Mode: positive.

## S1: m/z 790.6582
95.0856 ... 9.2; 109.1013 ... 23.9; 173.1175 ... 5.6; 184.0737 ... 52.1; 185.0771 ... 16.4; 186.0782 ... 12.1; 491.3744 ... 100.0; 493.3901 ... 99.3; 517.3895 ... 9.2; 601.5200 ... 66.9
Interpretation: Small ions: 173.1175 C9H17O3+, 109.1013 C8H13+, 95.0856 C7H11+. No confident formula. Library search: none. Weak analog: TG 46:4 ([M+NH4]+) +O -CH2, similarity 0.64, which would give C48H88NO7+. RT = 9.0 min Collision energy 35.

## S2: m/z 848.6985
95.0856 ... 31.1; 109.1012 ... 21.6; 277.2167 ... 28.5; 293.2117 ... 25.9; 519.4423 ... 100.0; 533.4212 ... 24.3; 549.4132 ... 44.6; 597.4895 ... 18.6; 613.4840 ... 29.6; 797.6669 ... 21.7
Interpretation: Small ions: 109.1012 C8H13+, 95.0856 C7H11+. No confident formula. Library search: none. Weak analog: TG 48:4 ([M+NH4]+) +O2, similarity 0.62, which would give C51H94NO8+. RT = 9.0 min Collision energy 35.

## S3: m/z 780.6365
199.0966 ... 34.4 <C10H15O4+>; 227.1282 ... 45.4 <C12H19O4+>; 339.2904 ... 33.8 <C21H39O3+>; 482.3572 ... 61.3; 483.3668 ... 100.0 <C28H51O6+>; 509.3848 ... 60.7 <C30H53O6+>; 577.5194 ... 50.7 <C37H69O4+>; 603.5363 ... 92.3 <C39H71O4+>; 605.5428 ... 44.9; 747.6097 ... 40.7
Interpretation: C46H86NO8+; most likely C46H82O8 as [M+NH4]+. No structure assigned. RT = 9.0 min Collision energy 35.

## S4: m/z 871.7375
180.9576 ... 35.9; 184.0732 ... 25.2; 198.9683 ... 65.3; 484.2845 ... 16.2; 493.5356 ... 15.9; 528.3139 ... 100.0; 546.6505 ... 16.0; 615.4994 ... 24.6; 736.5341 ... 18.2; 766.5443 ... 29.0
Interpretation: No confident formula. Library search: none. RT = 9.0 min Collision energy 35.

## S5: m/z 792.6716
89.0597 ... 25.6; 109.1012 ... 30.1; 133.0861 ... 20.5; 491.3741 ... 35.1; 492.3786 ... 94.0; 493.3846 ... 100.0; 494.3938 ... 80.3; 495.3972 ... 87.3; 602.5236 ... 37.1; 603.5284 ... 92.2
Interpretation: Best ion formula, uncertain: C48H90NO7+. This ion alone may not settle the call. RT = 9.0 min Collision energy 35.

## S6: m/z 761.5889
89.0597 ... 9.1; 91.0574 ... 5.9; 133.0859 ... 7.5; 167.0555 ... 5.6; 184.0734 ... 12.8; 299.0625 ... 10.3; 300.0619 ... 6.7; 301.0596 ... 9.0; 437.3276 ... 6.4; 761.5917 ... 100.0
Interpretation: Small ions: 89.0597 C4H9O2+. Commonly read as 89.0597 (polyethylene glycol unit), though other structures fit. No confident formula. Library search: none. RT = 9.0 min Collision energy 35.

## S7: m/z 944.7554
95.0855 ... 14.2 <C7H11+>; 137.0963 ... 10.7 <C9H13O+>; 233.1539 ... 10.8 <C15H21O2+>; 289.1802 ... 45.6 <C18H25O3+>; 339.2903 ... 16.9 <C21H39O3+>; 575.5043 ... 13.9 <C37H67O4+>; 601.5209 ... 12.7 <C39H69O4+>; 603.5359 ... 62.4 <C39H71O4+>; 627.4632 ... 37.4 <C39H63O6+>; 645.4741 ... 100.0 <C39H65O7+>
Interpretation: Best ion formula, uncertain: C57H102NO9+. RT = 9.0 min Collision energy 35.

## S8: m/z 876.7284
95.0855 ... 28.0 <C7H11+>; 109.1012 ... 29.0 <C8H13+>; 277.2167 ... 34.7 <C18H29O2+>; 519.4425 ... 42.7 <C33H59O4+>; 547.4731 ... 100.0 <C35H63O4+>; 559.4368 ... 22.6 <C35H59O5+>; 587.4688 ... 56.9 <C37H63O5+>; 613.4844 ... 48.9; 615.4987 ... 21.5 <C39H67O5+>; 841.6921 ... 23.6 <C53H93O7+>
Interpretation: Best ion formula, uncertain: C53H98NO8+. RT = 9.0 min Collision energy 35.

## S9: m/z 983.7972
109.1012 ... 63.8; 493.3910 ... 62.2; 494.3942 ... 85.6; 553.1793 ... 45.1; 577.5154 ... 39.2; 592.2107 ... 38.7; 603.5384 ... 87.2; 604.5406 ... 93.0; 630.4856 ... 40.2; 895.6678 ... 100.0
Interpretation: Small ions: 109.1012 C8H13+. No confident formula. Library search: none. RT = 9.0 min Collision energy 35.

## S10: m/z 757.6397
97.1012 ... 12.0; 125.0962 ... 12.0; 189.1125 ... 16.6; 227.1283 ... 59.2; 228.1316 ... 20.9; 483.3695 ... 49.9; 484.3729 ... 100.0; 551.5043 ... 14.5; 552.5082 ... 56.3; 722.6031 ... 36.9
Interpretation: The ion is C44H86NO8+. The selected precursor is its M+1 isotope peak. RT = 9.0 min Collision energy 35.

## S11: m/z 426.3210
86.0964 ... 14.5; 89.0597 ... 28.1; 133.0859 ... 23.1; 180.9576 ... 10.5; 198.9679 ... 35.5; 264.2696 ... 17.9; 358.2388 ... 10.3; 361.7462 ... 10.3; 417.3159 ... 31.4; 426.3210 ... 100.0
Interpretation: Best ion formula, uncertain: C24H44NO5+. A better scan would help confirm this. RT = 9.0 min Collision energy 35.

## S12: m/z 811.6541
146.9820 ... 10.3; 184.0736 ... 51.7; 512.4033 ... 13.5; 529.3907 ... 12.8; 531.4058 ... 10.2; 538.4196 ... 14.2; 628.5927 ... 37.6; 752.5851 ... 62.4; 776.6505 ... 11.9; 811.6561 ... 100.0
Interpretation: No confident formula. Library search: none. RT = 9.0 min Collision energy 35.

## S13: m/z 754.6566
95.0855 ... 9.7 <C7H11+>; 97.1011 ... 7.5 <C7H13+>; 109.1011 ... 5.3 <C8H13+>; 125.0961 ... 7.6 <C8H13O+>; 313.2742 ... 40.1 <C19H37O3+>; 339.2904 ... 35.2 <C21H39O3+>; 455.3746 ... 53.0 <C27H51O5+>; 481.3902 ... 54.1 <C29H53O5+>; 577.5201 ... 100.0 <C37H69O4+>; 719.6200 ... 32.5 <C45H83O6+>
Interpretation: Best ion formula, uncertain: C45H88NO7+. RT = 9.0 min Collision energy 35.

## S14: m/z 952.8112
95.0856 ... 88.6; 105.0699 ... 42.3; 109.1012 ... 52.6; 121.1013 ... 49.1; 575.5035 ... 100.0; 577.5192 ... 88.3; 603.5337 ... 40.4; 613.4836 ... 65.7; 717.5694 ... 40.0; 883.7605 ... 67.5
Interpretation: Best ion formula, uncertain: C57H108NO9+. Likely class: Glycerolipids. The selected precursor is its M+2 isotope peak. RT = 9.1 min Collision energy 35.

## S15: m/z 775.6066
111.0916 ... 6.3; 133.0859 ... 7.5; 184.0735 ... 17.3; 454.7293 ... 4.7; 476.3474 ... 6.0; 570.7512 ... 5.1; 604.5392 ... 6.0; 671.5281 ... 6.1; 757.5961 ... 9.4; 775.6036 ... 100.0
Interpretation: Neutral losses: H2O to 757.5961. Small ions: 111.0916 C6H11N2+. No confident formula. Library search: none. RT = 9.1 min Collision energy 35.

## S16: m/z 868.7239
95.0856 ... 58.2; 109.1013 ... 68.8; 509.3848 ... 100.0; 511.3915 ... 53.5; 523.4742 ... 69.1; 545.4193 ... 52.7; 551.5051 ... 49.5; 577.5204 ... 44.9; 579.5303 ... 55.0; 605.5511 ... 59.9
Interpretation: Small ions: 109.1013 C8H13+, 95.0856 C7H11+. No confident formula. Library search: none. RT = 9.1 min Collision energy 35.

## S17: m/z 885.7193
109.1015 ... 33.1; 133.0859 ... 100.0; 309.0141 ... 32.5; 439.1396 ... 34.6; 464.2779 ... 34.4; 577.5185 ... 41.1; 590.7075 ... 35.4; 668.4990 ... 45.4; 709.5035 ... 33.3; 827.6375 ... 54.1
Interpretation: Small ions: 109.1015 C8H13+. No confident formula. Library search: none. RT = 9.1 min Collision energy 35.

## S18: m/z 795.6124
175.0965 ... 8.3 <C8H15O4+>; 213.1122 ... 26.5 <C11H17O4+>; 214.1156 ... 7.6; 478.3617 ... 6.6; 495.3692 ... 27.5 <C29H51O6+>; 496.3725 ... 46.7; 522.3879 ... 6.1; 604.5391 ... 23.0; 760.6182 ... 34.5; 795.6122 ... 100.0 <C48H84NaO7+ precursor>
Interpretation: Best ion formula, uncertain: C48H84NaO7+. The spectrum may be mixed. RT = 9.1 min Collision energy 35.

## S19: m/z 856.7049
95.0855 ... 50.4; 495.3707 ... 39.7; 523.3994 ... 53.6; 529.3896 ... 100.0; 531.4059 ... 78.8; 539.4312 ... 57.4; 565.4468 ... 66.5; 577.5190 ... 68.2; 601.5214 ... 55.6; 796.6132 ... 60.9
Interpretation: Small ions: 95.0855 C7H11+. No confident formula. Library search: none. RT = 9.1 min Collision energy 35.

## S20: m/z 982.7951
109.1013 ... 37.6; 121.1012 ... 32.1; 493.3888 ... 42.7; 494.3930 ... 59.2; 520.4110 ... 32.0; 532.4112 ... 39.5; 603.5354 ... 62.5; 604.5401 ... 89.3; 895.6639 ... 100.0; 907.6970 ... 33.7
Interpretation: Small ions: 121.1012 C9H13+, 109.1013 C8H13+. No confident formula. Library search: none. RT = 9.1 min Collision energy 35.

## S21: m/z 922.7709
277.2168 ... 30.7 <C18H29O2+>; 467.3748 ... 32.1 <C28H51O5+>; 491.3745 ... 16.8 <C30H51O5+>; 493.3905 ... 31.2 <C30H53O5+>; 507.4061 ... 54.2 <C31H55O5+>; 533.4215 ... 51.7 <C33H57O5+>; 577.5203 ... 100.0 <C37H69O4+>; 589.4843 ... 47.1 <C37H65O5+>; 615.4995 ... 52.7; 747.6154 ... 22.9 <C46H83O7+>
Interpretation: C55H104NO9+; most likely C55H100O9 as [M+NH4]+. No structure assigned. RT = 9.1 min Collision energy 35.

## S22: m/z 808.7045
97.1012 ... 7.9 <C7H13+>; 125.0962 ... 10.4 <C8H13O+>; 171.1019 ... 4.1 <C9H15O3+>; 189.1125 ... 10.1 <C9H17O4+>; 227.1283 ... 44.7 <C12H19O4+>; 339.2908 ... 5.2 <C21H39O3+>; 491.3747 ... 17.4; 509.3850 ... 100.0 <C30H53O6+>; 603.5364 ... 36.7 <C39H71O4+>; 773.6300 ... 25.2
Interpretation: Best ion formula, uncertain: C49H94NO7+. The spectrum may be mixed. RT = 9.1 min Collision energy 35.

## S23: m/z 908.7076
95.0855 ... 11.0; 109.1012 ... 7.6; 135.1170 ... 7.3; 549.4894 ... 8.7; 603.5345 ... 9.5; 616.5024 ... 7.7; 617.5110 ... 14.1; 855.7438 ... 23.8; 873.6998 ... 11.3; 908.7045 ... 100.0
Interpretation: Small ions: 135.1170 C10H15+, 109.1012 C8H13+, 95.0855 C7H11+. No confident formula. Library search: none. The spectrum may be mixed. RT = 9.1 min Collision energy 35.

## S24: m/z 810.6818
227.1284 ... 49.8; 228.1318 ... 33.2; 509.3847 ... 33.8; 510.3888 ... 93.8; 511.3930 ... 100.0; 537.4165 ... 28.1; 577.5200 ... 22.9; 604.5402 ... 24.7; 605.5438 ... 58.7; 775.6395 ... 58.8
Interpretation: Best ion formula, uncertain: C48H92NO8+. RT = 9.1 min Collision energy 35.

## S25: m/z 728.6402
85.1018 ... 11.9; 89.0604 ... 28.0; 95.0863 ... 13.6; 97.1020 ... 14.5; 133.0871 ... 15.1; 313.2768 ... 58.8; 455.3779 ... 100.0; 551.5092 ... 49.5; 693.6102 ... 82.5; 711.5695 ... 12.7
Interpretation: The ion is C43H86NO7+. RT = 9.1 min Collision energy 35.

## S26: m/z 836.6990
89.0597 ... 15.1; 95.0856 ... 12.1 <C7H11+>; 133.0860 ... 12.6; 339.2902 ... 28.6 <C21H39O3+>; 536.4019 ... 11.6; 537.4153 ... 100.0 <C32H57O6+>; 603.5356 ... 33.0 <C39H71O4+>; 653.6066 ... 28.1 <C41H81O5+>; 777.5979 ... 47.8; 801.6609 ... 25.6 <C50H89O7+>
Interpretation: Best ion formula, uncertain: C50H94NO8+. RT = 9.1 min Collision energy 35.

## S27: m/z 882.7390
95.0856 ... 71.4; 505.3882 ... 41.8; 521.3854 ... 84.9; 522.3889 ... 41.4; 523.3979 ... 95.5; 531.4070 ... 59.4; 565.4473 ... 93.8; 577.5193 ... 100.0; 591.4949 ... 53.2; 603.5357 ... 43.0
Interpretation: Small ions: 95.0856 C7H11+. No confident formula. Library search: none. RT = 9.1 min Collision energy 35.

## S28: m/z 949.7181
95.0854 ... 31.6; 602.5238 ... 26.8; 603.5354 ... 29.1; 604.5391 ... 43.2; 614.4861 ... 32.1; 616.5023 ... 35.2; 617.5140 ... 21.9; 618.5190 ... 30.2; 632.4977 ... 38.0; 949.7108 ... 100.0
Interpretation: Small ions: 95.0854 C7H11+. No confident formula. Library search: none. The spectrum may be mixed. RT = 9.1 min Collision energy 35.

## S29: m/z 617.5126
89.0598 ... 0.6; 313.2740 ... 0.6 <C19H37O3+>; 617.5128 ... 100.0 <C37H70NaO5+ precursor>
Interpretation: Best ion formula, uncertain: C37H70NaO5+. RT = 9.1 min Collision energy 35.

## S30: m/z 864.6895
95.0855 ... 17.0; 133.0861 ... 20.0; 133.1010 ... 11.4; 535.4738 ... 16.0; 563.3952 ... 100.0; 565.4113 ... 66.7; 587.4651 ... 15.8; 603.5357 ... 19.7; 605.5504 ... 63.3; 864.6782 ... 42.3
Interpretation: Small ions: 95.0855 C7H11+. No confident formula. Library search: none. The spectrum may be mixed. RT = 9.1 min Collision energy 35.

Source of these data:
Species: Homo sapiens
Acquired on: Obitrap ID-X Tribrid
Sample metadata: method: reversed-phase C18, positive ESI, lipidomics; clinical group: deceased body donor; time: 2-10 days (fresh, pre-placement); decomposition stage: Fresh; material: tibial bone
Data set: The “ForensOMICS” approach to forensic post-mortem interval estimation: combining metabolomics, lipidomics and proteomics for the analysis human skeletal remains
